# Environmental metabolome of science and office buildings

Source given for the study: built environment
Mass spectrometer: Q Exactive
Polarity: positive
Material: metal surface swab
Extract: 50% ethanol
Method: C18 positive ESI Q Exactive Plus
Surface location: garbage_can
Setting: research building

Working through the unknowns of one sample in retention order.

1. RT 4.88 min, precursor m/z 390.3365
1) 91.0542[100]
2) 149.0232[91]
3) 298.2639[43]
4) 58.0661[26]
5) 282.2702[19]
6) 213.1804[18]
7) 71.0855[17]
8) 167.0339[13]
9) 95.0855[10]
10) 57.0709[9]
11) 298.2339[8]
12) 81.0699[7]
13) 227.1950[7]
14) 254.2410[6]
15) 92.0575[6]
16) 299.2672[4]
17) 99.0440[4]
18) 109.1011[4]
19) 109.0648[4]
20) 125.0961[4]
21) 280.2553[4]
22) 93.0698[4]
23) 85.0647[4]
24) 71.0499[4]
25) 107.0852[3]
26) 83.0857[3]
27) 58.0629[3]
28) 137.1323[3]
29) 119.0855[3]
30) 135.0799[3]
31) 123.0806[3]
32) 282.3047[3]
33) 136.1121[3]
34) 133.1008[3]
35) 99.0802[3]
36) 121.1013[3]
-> Tentative composition C25H44NO2+.

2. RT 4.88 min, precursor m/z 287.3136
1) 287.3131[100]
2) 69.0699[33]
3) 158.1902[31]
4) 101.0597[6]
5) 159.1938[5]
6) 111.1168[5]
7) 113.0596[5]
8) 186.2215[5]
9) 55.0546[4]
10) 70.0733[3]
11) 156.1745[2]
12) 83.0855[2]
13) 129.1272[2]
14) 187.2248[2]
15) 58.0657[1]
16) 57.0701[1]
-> Tentative composition C18H40NO+. What was isolated is the M+1 isotope of that ion.

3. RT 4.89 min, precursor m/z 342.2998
1) 342.2998[100] [C20H40NO3+ precursor]
2) 139.1116[33] [C9H15O+]
3) 157.0858[24] [C8H13O3+]
4) 185.1171[24] [C10H17O3+]
5) 111.0803[11] [C7H11O+]
6) 186.2215[7] [C12H28N+]
7) 158.1902[7] [C10H24N+]
8) 167.1065[6] [C10H15O2+]
9) 139.0753[5] [C8H11O2+]
10) 97.0647[4] [C6H9O+]
11) 69.0699[3] [C5H9+]
12) 125.0960[2] [C8H13O+]
13) 95.0855[2] [C7H11+]
14) 140.1149[2]
15) 163.0751[2]
16) 149.0959[2] [C10H13O+]
17) 79.0542[1] [C6H7+]
18) 186.1205[1]
19) 121.0647[1]
20) 93.0698[1]
21) 158.0892[1]
22) 127.0752[1]
23) 69.0335[1]
24) 95.0490[1]
25) 105.0334[1]
26) 267.1588[1]
27) 71.0492[1]
-> C20H40NO3+; most likely C20H39NO3 as [M+H]+. No structure assigned.

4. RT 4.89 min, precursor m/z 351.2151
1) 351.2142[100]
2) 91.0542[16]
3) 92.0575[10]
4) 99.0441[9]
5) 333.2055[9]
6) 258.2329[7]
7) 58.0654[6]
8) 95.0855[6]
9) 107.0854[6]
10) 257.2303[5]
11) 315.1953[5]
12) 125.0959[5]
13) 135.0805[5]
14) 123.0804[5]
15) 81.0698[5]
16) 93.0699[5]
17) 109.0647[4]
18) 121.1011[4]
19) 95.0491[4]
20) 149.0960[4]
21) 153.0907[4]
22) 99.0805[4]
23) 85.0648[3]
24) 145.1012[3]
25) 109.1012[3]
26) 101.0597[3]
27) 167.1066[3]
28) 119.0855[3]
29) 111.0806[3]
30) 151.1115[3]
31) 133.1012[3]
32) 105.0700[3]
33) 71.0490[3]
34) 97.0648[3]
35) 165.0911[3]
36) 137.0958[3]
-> Mass differences fit H2O to 333.2055. Small ions: 165.0911 C10H13O2+, 151.1115 C10H15O+, 149.0960 C10H13O+, 145.1012 C11H13+, 137.0958 C9H13O+, 135.0805 C9H11O+, 133.1012 C10H13+, 125.0959 C8H13O+, 123.0804 C8H11O+, 121.1011 C9H13+, 119.0855 C9H11+, 111.0806 C7H11O+, 109.1012 C8H13+, 109.0647 C7H9O+, 107.0854 C8H11+, 105.0700 C8H9+, 101.0597 C5H9O2+, 99.0805 C6H11O+, 99.0441 C5H7O2+, 97.0648 C6H9O+, 95.0855 C7H11+, 95.0491 C6H7O+, 93.0699 C7H9+, 91.0542 C7H7+, 85.0648 C5H9O+, 81.0698 C6H9+, 71.0490 C4H7O+, 58.0654 C3H8N+. Often a marker: 91.0542 (benzyl or tropylium); isomers are possible.

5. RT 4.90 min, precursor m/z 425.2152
1) 425.2126[100] [C20H34NaO8+ precursor]
2) 101.0597[31] [C5H9O2+]
3) 99.0440[6] [C5H7O2+]
4) 71.0492[5] [C4H7O+]
5) 135.0804[5] [C9H11O+]
6) 95.0855[5] [C7H11+]
7) 59.0494[5] [C3H7O+]
8) 125.0961[5] [C8H13O+]
9) 81.0699[4] [C6H9+]
10) 123.0804[4] [C8H11O+]
11) 107.0854[4] [C8H11+]
12) 93.0699[4] [C7H9+]
13) 83.0491[4] [C5H7O+]
14) 109.0649[4] [C7H9O+]
15) 109.1012[3] [C8H13+]
16) 95.0492[3] [C6H7O+]
17) 133.0648[3] [C9H9O+]
18) 133.1012[3] [C10H13+]
19) 127.0753[3] [C7H11O2+]
20) 165.0909[3] [C10H13O2+]
21) 119.0855[3] [C9H11+]
22) 273.1119[3]
23) 97.0646[2] [C6H9O+]
24) 85.0647[2] [C5H9O+]
25) 153.0906[2] [C9H13O2+]
26) 105.0698[2] [C8H9+]
27) 149.0962[2] [C10H13O+]
28) 183.1006[2] [C10H15O3+]
29) 121.1011[2] [C9H13+]
30) 111.0805[2] [C7H11O+]
31) 407.2419[2]
32) 67.0543[2] [C5H7+]
33) 127.1115[2] [C8H15O+]
34) 99.0804[2] [C6H11O+]
35) 382.1711[2]
36) 141.0912[2] [C8H13O2+]
-> Tentative composition C20H34NaO8+. Another ion of the same compound would help confirm this.

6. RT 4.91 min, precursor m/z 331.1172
1) 331.1172[100] [C18H19O6+ precursor]
2) 213.1848[21]
3) 71.0492[21] [C4H7O+]
4) 186.2215[12]
5) 174.1851[11]
6) 58.0654[10]
7) 91.0542[9] [C7H7+]
8) 211.0752[9] [C14H11O2+]
9) 83.0854[7] [C6H11+]
10) 69.0699[7] [C5H9+]
11) 183.0804[6] [C13H11O+]
12) 81.0699[6] [C6H9+]
13) 137.0596[6] [C8H9O2+]
14) 271.0963[5] [C16H15O4+ (loss of C2H4O2)]
15) 109.1011[5] [C8H13+]
16) 243.1014[5] [C15H15O3+ (loss of C3H4O3)]
17) 238.0623[4] [C15H10O3+•]
18) 149.0598[4] [C9H9O2+]
19) 67.0543[4] [C5H7+]
20) 253.0856[4] [C16H13O3+ (loss of C2H6O3)]
21) 202.2167[4]
22) 214.1881[4]
23) 225.0904[4] [C15H13O2+]
24) 127.1117[4]
25) 228.0780[4] [C14H12O3+•]
26) 95.0855[4] [C7H11+]
27) 239.0699[4] [C15H11O3+ (loss of C3H8O3)]
28) 299.0915[4] [C17H15O5+ (loss of CH4O)]
29) 238.2526[3]
30) 288.0988[3] [C16H16O5+•]
31) 181.0647[3] [C13H9O+]
32) 210.0674[3] [C14H10O2+•]
33) 256.0725[3] [C15H12O4+•]
34) 97.1012[3] [C7H13+]
35) 165.0696[3] [C13H9+]
36) 55.0546[3] [C4H7+]
-> Tentative composition C18H19O6+.

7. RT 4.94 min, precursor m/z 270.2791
1) 270.2790[100] [C17H36NO+ precursor]
2) 85.0648[10] [C5H9O+]
3) 186.2215[7] [C12H28N+ (loss of C5H8O)]
4) 211.0752[5]
5) 81.0699[4] [C6H9+]
6) 95.0855[4] [C7H11+]
7) 183.0804[3]
8) 67.0543[3] [C5H7+]
9) 113.0960[3] [C7H13O+]
10) 57.0702[3] [C4H9+]
11) 165.0701[3]
12) 109.1012[2] [C8H13+]
13) 93.0699[2] [C7H9+]
14) 69.0700[2] [C5H9+]
15) 155.1430[2] [C10H19O+]
16) 83.0855[2] [C6H11+]
17) 107.0854[2] [C8H11+]
18) 121.1012[2] [C9H13+]
19) 97.1012[2] [C7H13+]
20) 133.1011[2]
21) 251.2006[2]
22) 127.1116[2] [C8H15O+]
23) 135.1167[2] [C10H15+]
24) 71.0492[2] [C4H7O+]
25) 229.1901[1]
26) 97.0648[1] [C6H9O+]
27) 217.1940[1]
28) 151.1119[1]
29) 239.0698[1]
30) 221.0599[1]
31) 119.0855[1]
32) 235.2056[1]
33) 91.0540[1]
34) 105.0700[1]
35) 193.0651[1]
36) 119.0494[1]
-> Tentative composition C17H36NO+. May be an in-source fragment.

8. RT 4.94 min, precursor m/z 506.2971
1) 227.1276[100] [C12H19O4+]
2) 471.2588[41] [C24H39O9+ (loss of H2O + NH3)]
3) 245.1381[32] [C12H21O5+]
4) 453.2482[30] [C24H37O8+ (loss of 2 H2O + NH3)]
5) 125.0961[29] [C8H13O+]
6) 283.1539[28] [C15H23O5+]
7) 189.1121[21] [C9H17O4+]
8) 191.1066[21] [C12H15O2+]
9) 163.1118[18] [C11H15O+]
10) 181.1222[17] [C11H17O2+]
11) 107.0855[14] [C8H11+]
12) 97.1012[13] [C7H13+]
13) 109.1013[13] [C8H13+]
14) 301.1642[11] [C15H25O6+]
15) 135.0804[10] [C9H11O+]
16) 99.0441[10] [C5H7O2+]
17) 93.0700[10] [C7H9+]
18) 83.0855[10] [C6H11+]
19) 81.0699[10] [C6H9+]
20) 149.0961[10] [C10H13O+]
21) 111.0804[9] [C7H11O+]
22) 95.0855[9] [C7H11+]
23) 111.0440[9] [C6H7O2+]
24) 127.1117[8] [C8H15O+]
25) 153.0910[8] [C9H13O2+]
26) 121.1011[8] [C9H13+]
27) 109.0648[8] [C7H9O+]
28) 228.1308[8]
29) 209.1169[7] [C12H17O3+]
30) 143.1066[7] [C8H15O2+]
31) 123.0804[7] [C8H11O+]
32) 59.0494[7] [C3H7O+]
33) 472.2626[7]
34) 71.0493[7] [C4H7O+]
35) 133.1012[7] [C10H13+]
36) 95.0492[7] [C6H7O+]
-> C24H44NO10+; most likely C24H40O10 as [M+NH4]+. No structure assigned.

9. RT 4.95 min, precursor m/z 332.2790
1) 332.2805[100] [C18H38NO4+ precursor]
2) 85.1012[13] [C6H13+]
3) 71.0856[12] [C5H11+]
4) 57.0702[9] [C4H9+]
5) 167.0703[6]
6) 137.0598[5] [C8H9O2+]
7) 88.0757[4] [C4H10NO+]
8) 288.0989[3]
9) 59.0494[3] [C3H7O+]
10) 149.0597[3]
11) 134.0813[2] [C5H12NO3+]
12) 69.0700[2] [C5H9+]
13) 116.0706[2] [C5H10NO2+]
14) 91.0542[2] [C7H7+]
15) 301.1068[2]
16) 58.0654[2] [C3H8N+]
17) 199.2059[2] [C13H27O+]
18) 71.0493[1] [C4H7O+]
19) 97.1013[1] [C7H13+]
20) 130.0862[1] [C6H12NO2+]
21) 81.0700[1] [C6H9+]
22) 181.0859[1]
23) 146.0810[1] [C6H12NO3+]
24) 273.1110[1]
25) 95.0856[1] [C7H11+]
26) 121.0647[1] [C8H9O+]
27) 55.0546[1] [C4H7+]
28) 212.0794[1]
29) 109.1012[1] [C8H13+]
30) 102.0547[1] [C4H8NO2+]
31) 214.1885[1]
32) 99.1169[1] [C7H15+]
33) 99.0440[1] [C5H7O2+]
34) 107.0855[1] [C8H11+]
35) 213.0908[1]
36) 67.0544[1] [C5H7+]
-> Tentative composition C18H38NO4+.

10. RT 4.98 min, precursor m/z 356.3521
1) 356.3522[100] [C22H46NO2+ precursor]
2) 200.2009[29] [C12H26NO+]
3) 155.1429[10] [C10H19O+]
4) 83.0855[10] [C6H11+]
5) 97.1012[5] [C7H13+]
6) 69.0700[4] [C5H9+]
7) 55.0546[3] [C4H7+]
8) 99.0804[2] [C6H11O+]
9) 201.2043[2]
10) 57.0702[2] [C4H9+]
11) 71.0856[2] [C5H11+]
12) 85.0647[1] [C5H9O+]
13) 156.1465[1]
14) 81.0700[1]
15) 95.0855[1]
16) 127.1117[1]
17) 71.0491[1]
18) 310.3090[1]
19) 97.0647[1]
20) 202.2167[1]
-> Tentative composition C22H46NO2+.

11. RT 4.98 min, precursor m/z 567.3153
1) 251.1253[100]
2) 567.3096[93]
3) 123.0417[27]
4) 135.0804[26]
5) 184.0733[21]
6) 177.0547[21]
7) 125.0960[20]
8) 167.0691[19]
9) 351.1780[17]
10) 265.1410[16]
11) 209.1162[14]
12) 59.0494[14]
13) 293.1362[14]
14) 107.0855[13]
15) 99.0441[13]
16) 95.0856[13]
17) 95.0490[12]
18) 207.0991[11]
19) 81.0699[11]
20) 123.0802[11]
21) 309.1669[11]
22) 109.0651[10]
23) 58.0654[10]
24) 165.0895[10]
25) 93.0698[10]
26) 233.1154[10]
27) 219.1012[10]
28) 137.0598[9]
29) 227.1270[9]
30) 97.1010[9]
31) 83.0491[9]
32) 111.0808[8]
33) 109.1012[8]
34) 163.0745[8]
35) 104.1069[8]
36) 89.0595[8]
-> Small ions: 137.0598 C8H9O2+, 135.0804 C9H11O+, 125.0960 C8H13O+, 123.0802 C8H11O+, 111.0808 C7H11O+, 109.1012 C8H13+, 109.0651 C7H9O+, 107.0855 C8H11+, 104.1069 C5H14NO+, 99.0441 C5H7O2+, 97.1010 C7H13+, 95.0856 C7H11+, 95.0490 C6H7O+, 93.0698 C7H9+, 89.0595 C4H9O2+, 83.0491 C5H7O+, 81.0699 C6H9+, 59.0494 C3H7O+, 58.0654 C3H8N+.

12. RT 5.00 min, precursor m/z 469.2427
1) 469.2417[100] [C24H37O9+ precursor]
2) 125.0961[51] [C8H13O+]
3) 97.1012[42] [C7H13+]
4) 189.1120[40] [C9H17O4+]
5) 133.1012[25] [C10H13+]
6) 227.1275[22] [C12H19O4+]
7) 83.0855[18] [C6H11+]
8) 161.0960[16] [C11H13O+]
9) 107.0855[16] [C8H11+]
10) 225.1115[14] [C12H17O4+]
11) 55.0545[12] [C4H7+]
12) 81.0699[10] [C6H9+]
13) 179.1067[10] [C11H15O2+]
14) 151.1117[10] [C10H15O+]
15) 189.0913[9] [C12H13O2+]
16) 93.0699[9] [C7H9+]
17) 91.0542[8] [C7H7+]
18) 135.0804[8] [C9H11O+]
19) 67.0543[7] [C5H7+]
20) 281.1371[7]
21) 119.0855[6] [C9H11+]
22) 111.0804[6] [C7H11O+]
23) 109.1012[6] [C8H13+]
24) 105.0699[5] [C8H9+]
25) 171.1014[5] [C9H15O3+]
26) 451.3223[5]
27) 79.0542[5] [C6H7+]
28) 99.0440[5] [C5H7O2+]
29) 153.0908[5] [C9H13O2+]
30) 109.0285[5] [C6H5O2+]
31) 95.0855[4] [C7H11+]
32) 99.0077[4] [C4H3O3+]
33) 197.1172[4] [C11H17O3+]
34) 121.0648[4] [C8H9O+]
35) 69.0335[4] [C4H5O+]
36) 95.0492[4] [C6H7O+]
-> Tentative composition C24H37O9+.

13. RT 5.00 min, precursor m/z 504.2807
1) 227.1276[100] [C12H19O4+]
2) 245.1382[83] [C12H21O5+]
3) 299.1487[64] [C15H23O6+]
4) 469.2425[53] [C24H37O9+ (loss of H2O + NH3)]
5) 189.1116[46] [C9H17O4+]
6) 125.0961[44] [C8H13O+]
7) 97.1012[20] [C7H13+]
8) 133.1011[18] [C10H13+]
9) 161.0960[15] [C11H13O+]
10) 225.1118[14] [C12H17O4+]
11) 107.0855[13] [C8H11+]
12) 83.0855[11] [C6H11+]
13) 189.0909[10] [C12H13O2+]
14) 151.1117[10] [C10H15O+]
15) 179.1066[9] [C11H15O2+]
16) 81.0699[9] [C6H9+]
17) 93.0698[9] [C7H9+]
18) 91.0542[8] [C7H7+]
19) 95.0855[8] [C7H11+]
20) 135.0804[8] [C9H11O+]
21) 470.2460[7]
22) 228.1312[7]
23) 99.0440[7] [C5H7O2+]
24) 171.1007[7] [C9H15O3+]
25) 143.1068[6] [C8H15O2+]
26) 109.1010[6] [C8H13+]
27) 119.0854[6] [C9H11+]
28) 67.0536[6] [C5H7+]
29) 246.1411[6]
30) 59.0487[6] [C3H7O+]
31) 153.0912[6] [C9H13O2+]
32) 300.1520[5]
33) 197.1169[5] [C11H17O3+]
34) 121.1012[5] [C9H13+]
35) 109.0647[5] [C7H9O+]
36) 83.0490[5] [C5H7O+]
-> C24H42NO10+; most likely C24H38O10 as [M+NH4]+. No structure assigned. A better scan would help confirm this.

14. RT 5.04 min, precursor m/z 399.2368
1) 399.2386[100] [C21H35O7+ precursor]
2) 109.1012[74] [C8H13+]
3) 125.0961[57] [C8H13O+]
4) 189.1121[48] [C9H17O4+]
5) 97.1012[46] [C7H13+]
6) 67.0544[45] [C5H7+]
7) 227.1276[24] [C12H19O4+]
8) 83.0855[23] [C6H11+]
9) 173.1173[19] [C9H17O3+]
10) 107.0855[16] [C8H11+]
11) 55.0546[14] [C4H7+]
12) 81.0699[14] [C6H9+]
13) 95.0855[11] [C7H11+]
14) 93.0699[10] [C7H9+]
15) 99.0440[9] [C5H7O2+]
16) 155.1065[9] [C9H15O2+]
17) 111.0804[9] [C7H11O+]
18) 135.0804[9] [C9H11O+]
19) 71.0492[8] [C4H7O+]
20) 119.0855[7] [C9H11+]
21) 91.0542[7] [C7H7+]
22) 153.0912[7] [C9H13O2+]
23) 137.0959[7] [C9H13O+]
24) 85.0647[6] [C5H9O+]
25) 69.0337[5] [C4H5O+]
26) 171.1018[5] [C9H15O3+]
27) 83.0493[5] [C5H7O+]
28) 209.1166[5] [C12H17O3+]
29) 123.0804[5] [C8H11O+]
30) 143.1066[5] [C8H15O2+]
31) 79.0542[5] [C6H7+]
32) 59.0494[5] [C3H7O+]
33) 69.0700[5] [C5H9+]
34) 167.1067[5] [C10H15O2+]
35) 133.1011[4] [C10H13+]
36) 109.0649[4] [C7H9O+]
-> C21H35O7+; most likely C21H34O7 as [M+H]+. No structure assigned.

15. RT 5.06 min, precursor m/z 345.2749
1) 226.2164[100] [C14H28NO+]
2) 345.2754[15] [C18H37N2O4+ precursor]
3) 313.1068[10]
4) 227.2001[8] [C14H27O2+]
5) 227.2202[7]
6) 91.0543[6] [C7H7+]
7) 191.0701[6]
8) 213.1848[6] [C13H25O2+]
9) 95.0855[5] [C7H11+]
10) 81.0699[4] [C6H9+]
11) 107.0855[3]
12) 111.0804[3]
13) 125.0959[3]
14) 58.0654[3]
15) 137.0597[3]
16) 93.0700[3]
17) 69.0700[3]
18) 87.0441[2]
19) 71.0856[2]
20) 109.1012[2]
21) 99.0804[2]
22) 121.1012[2]
23) 83.0854[2]
24) 133.1010[2]
25) 97.1012[2]
26) 285.1124[2]
27) 99.0441[2]
28) 135.1166[2]
29) 57.0701[2]
30) 314.1130[2]
31) 71.0492[2]
-> [M+H]+ of C18H36N2O4; a weak lead is CCCCCCCCCCCC(=O)NCCN(CCO)CC(=O)O or something close to it. Likely class: Carboxylic acids and derivatives.
Possible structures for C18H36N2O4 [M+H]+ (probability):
- CCCCCCCCCCCC(=O)NCCN(CCO)CC(=O)O: 0.58
- other: 0.42

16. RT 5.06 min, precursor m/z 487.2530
1) 227.1276[100] [C12H19O4+]
2) 469.2429[53] [C24H37O9+ (loss of H2O)]
3) 125.0961[49] [C8H13O+]
4) 189.1120[42] [C9H17O4+]
5) 245.1380[31] [C12H21O5+]
6) 97.1012[30] [C7H13+]
7) 133.1012[22] [C10H13+]
8) 299.1488[21] [C15H23O6+]
9) 107.0855[19] [C8H11+]
10) 161.0959[16] [C11H13O+]
11) 83.0855[14] [C6H11+]
12) 173.0784[12]
13) 93.0698[12] [C7H9+]
14) 81.0699[12] [C6H9+]
15) 99.0441[12] [C5H7O2+]
16) 135.0804[12] [C9H11O+]
17) 67.0543[11] [C5H7+]
18) 225.1114[11] [C12H17O4+]
19) 109.1012[11] [C8H13+]
20) 95.0855[10] [C7H11+]
21) 428.3346[10]
22) 179.1064[10] [C11H15O2+]
23) 151.1117[10] [C10H15O+]
24) 470.2471[9]
25) 55.0545[9] [C4H7+]
26) 111.0805[9] [C7H11O+]
27) 119.0856[8] [C9H11+]
28) 153.0910[8] [C9H13O2+]
29) 189.0914[8] [C12H13O2+]
30) 91.0542[8] [C7H7+]
31) 228.1313[8]
32) 163.1117[8] [C11H15O+]
33) 123.0804[7] [C8H11O+]
34) 59.0494[7] [C3H7O+]
35) 105.0699[7] [C8H9+]
36) 71.0493[7] [C4H7O+]
-> Tentative composition C24H39O10+.
